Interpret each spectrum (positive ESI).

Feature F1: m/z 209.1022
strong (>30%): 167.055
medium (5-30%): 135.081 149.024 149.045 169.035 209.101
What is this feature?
Best ion formula, uncertain: C8H17O6+. Confidence 0.56. Retention 124 s.
Peak assignments: 209.101 = C8H17O6+ precursor; 167.055 = C5H11O6+ (loss of C3H6); 149.045 = C5H9O5+ (loss of C3H8O)
Candidates for C8H16O6 [M+H]+, with the chance of each: propan-2-yl (2S,3R,4R)-2,3,4,5-tetrahydroxypentanoate, CC(C)OC(=O)C(O)C(O)C(O)CO 0.19; something else 0.81

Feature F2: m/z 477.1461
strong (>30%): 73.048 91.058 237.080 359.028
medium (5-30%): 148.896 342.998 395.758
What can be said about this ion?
Reads as siloxane background ion. This scan alone may not settle the call. Confidence 0.93. Retention 124 s.

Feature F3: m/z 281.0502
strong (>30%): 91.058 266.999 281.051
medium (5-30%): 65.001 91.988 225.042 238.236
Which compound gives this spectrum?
Reads as siloxane background ion. Confidence 0.95. Retention 125 s.

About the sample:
Sample origin: Homo sapiens
Acquired on: Thermo Scientific Q Exactive Orbitrap
This injection: material: cerebrospinal fluid; method: lipidomics positive mode; time: 1 month after transplantation; treatment: intracerebroventricular transplantation of allogeneic neural stem cells; clinical group: secondary progressive multiple sclerosis; time group: FU1
Title: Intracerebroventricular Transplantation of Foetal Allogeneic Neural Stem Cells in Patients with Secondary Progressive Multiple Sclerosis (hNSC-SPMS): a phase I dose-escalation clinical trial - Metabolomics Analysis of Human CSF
